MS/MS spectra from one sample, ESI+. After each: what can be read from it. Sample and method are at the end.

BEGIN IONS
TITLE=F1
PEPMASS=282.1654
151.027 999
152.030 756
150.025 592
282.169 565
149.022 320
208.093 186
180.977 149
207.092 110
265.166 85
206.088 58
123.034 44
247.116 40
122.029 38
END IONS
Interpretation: Formula candidates: C14H24N3OS+ (57% of fragment height). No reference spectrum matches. Elutes at 7.2 min.

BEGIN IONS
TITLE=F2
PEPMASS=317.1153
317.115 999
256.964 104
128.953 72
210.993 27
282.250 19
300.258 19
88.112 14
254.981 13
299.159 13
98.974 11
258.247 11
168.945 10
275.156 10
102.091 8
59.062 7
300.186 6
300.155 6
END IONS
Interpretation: Small ions: 88.112 C5H14N+, 59.062 C2H7N2+. Formula: undetermined. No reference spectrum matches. Elutes at 6.6 min.

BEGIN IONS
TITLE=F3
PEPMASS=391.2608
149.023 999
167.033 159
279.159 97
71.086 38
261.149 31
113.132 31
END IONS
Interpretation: Formula candidates: C22H35N2O4+ (94% of fragment height). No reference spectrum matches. Elutes at 10.0 min.

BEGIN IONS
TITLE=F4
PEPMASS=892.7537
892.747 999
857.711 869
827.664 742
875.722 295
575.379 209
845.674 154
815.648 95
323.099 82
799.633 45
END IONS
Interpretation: Mass differences fit NH3 to 875.722, H2O + NH3 to 857.711. Formula: undetermined. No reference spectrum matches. Elutes at 9.9 min.

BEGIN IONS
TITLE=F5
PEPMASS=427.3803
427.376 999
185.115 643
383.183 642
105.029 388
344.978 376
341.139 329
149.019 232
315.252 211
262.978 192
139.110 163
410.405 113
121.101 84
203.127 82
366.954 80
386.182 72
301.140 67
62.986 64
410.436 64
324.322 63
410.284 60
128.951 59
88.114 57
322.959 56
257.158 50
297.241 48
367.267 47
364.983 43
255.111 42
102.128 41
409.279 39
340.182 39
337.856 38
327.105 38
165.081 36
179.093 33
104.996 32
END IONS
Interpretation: The ion is C26H51O4+. Elutes at 7.5 min.

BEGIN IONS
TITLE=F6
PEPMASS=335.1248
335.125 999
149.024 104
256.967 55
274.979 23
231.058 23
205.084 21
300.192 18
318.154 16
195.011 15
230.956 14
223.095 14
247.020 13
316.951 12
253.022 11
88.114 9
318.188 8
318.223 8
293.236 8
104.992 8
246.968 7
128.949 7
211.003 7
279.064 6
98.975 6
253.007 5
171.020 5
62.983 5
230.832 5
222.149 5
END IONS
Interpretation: The ion is C19H20NaO4+. Another ion of the same compound would help confirm this. Elutes at 10.8 min.

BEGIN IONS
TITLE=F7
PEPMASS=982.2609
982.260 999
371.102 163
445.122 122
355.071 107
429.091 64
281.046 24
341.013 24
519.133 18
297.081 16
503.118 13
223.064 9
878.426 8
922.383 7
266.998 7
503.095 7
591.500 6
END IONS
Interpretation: Likely siloxane background ion. Confidence 0.95. Elutes at 8.3 min.

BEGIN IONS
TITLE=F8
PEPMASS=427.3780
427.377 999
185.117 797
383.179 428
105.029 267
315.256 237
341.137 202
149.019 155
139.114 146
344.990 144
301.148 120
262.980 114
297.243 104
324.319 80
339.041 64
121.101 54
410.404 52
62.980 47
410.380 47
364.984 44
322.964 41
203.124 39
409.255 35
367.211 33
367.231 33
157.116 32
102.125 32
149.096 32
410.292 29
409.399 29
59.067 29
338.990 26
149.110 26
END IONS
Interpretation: Ion C26H51O4+, likely [M+H]+ of C26H50O4; structure open. Elutes at 6.7 min.

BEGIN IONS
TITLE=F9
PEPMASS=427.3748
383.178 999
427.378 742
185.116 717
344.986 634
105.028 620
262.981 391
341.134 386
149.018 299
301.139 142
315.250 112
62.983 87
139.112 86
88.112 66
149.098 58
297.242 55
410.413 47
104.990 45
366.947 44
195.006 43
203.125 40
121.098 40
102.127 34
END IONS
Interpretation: The ion is C26H51O4+. Elutes at 11.2 min.

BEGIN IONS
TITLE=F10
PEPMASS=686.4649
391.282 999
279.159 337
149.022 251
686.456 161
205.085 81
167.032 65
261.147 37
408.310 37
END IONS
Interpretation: Ion formula probably C40H64NO8+. Another ion of the same compound would help confirm this. Confidence 0.75. Elutes at 7.5 min.
Annotated peaks: 149.022: C8H5O3+ | 167.032: C8H7O4+ | 205.085: C12H13O3+ | 279.159: C16H23O4+ | 391.282: C24H39O4+ | 686.456: C40H64NO8+ precursor

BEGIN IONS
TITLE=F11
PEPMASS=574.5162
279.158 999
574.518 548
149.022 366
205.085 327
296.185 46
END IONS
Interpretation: The ion is C35H69NNaO3+. Another ion of the same compound would help confirm this. Elutes at 7.3 min.

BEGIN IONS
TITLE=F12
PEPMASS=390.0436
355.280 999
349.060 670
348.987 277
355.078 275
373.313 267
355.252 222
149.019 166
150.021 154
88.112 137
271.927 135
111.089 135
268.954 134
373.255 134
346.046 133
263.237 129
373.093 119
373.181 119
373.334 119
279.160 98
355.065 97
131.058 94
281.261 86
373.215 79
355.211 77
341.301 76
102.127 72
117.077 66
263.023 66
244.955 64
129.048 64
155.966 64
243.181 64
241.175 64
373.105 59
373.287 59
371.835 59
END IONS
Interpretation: Small ions: 102.127 C6H16N+, 88.112 C5H14N+. Formula: undetermined. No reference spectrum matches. Elutes at 6.8 min.

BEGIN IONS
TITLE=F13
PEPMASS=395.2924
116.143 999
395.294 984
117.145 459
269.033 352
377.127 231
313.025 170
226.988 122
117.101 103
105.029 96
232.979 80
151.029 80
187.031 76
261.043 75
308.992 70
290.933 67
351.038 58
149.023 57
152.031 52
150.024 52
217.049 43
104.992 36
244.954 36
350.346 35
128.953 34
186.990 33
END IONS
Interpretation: Small ions: 117.101 C5H13N2O+, 116.143 C7H18N+. Formula: undetermined. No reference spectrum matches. Elutes at 11.9 min.

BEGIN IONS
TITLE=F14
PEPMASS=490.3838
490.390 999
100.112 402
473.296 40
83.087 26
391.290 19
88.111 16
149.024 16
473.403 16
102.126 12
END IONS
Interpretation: Ion C30H52NO4+, likely [M+H]+ of C30H51NO4; structure open. This scan alone may not settle the call. Confidence 0.71. Elutes at 8.7 min.
Annotated peaks: 83.087: C6H11+ | 88.111: C5H14N+ | 100.112: C6H14N+ | 149.024: C8H5O3+ | 490.390: C30H52NO4+ precursor

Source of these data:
Organism or sample type: Mus musculus
Sample: time: 24 weeks of age; strain: C57BL/6; treatment: high-fat diet plus streptozotocin; material: plasma
Study: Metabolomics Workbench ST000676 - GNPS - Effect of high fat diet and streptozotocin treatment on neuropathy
